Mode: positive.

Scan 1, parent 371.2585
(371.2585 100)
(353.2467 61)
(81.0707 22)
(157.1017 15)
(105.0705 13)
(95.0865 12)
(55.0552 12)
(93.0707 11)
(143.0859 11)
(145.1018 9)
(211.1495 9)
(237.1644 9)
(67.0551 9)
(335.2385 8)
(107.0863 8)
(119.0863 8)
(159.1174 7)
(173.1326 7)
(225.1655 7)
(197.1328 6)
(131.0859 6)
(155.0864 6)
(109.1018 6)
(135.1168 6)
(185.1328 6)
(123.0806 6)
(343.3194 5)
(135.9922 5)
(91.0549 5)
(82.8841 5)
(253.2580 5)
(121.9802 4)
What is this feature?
The ion is C24H35O3+. Likely class: Steroids and steroid derivatives. It comes off at 422 s.
Peaks: m/z 55.0552 C4H7+; m/z 67.0551 C5H7+; m/z 81.0707 C6H9+; m/z 91.0549 C7H7+; m/z 93.0707 C7H9+; m/z 95.0865 C7H11+; m/z 105.0705 C8H9+; m/z 107.0863 C8H11+; m/z 109.1018 C8H13+; m/z 119.0863 C9H11+; m/z 123.0806 C8H11O+; m/z 131.0859 C10H11+; m/z 135.1168 C10H15+; m/z 143.0859 C11H11+; m/z 145.1018 C11H13+; m/z 155.0864 C12H11+; m/z 157.1017 C12H13+; m/z 159.1174 C12H15+; m/z 173.1326 C13H17+; m/z 185.1328 C14H17+; m/z 197.1328 C15H17+; m/z 211.1495 C16H19+; m/z 225.1655 C17H21+; m/z 237.1644 C18H21+; m/z 335.2385 C24H31O+ loss of 2 H2O; m/z 371.2585 C24H35O3+ precursor

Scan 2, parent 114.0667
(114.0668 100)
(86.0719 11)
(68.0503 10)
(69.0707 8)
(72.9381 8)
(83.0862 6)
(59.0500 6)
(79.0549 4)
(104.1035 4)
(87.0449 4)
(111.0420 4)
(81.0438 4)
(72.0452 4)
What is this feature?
[M+H]+ of C4H7N3O; best candidate, uncertain: Creatinine, CN1CC(=O)NC1=N. It comes off at 423 s.

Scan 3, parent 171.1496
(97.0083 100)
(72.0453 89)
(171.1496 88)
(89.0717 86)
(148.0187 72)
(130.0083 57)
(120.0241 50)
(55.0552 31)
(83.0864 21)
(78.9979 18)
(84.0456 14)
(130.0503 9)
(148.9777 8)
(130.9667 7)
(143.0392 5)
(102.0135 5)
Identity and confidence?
C9H19N2O+; most likely C9H18N2O as [M+H]+. No structure assigned. It comes off at 423 s.

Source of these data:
Organism or sample type: Mus musculus domesticus
MS platform: Q Exactive
Material: serum
Project: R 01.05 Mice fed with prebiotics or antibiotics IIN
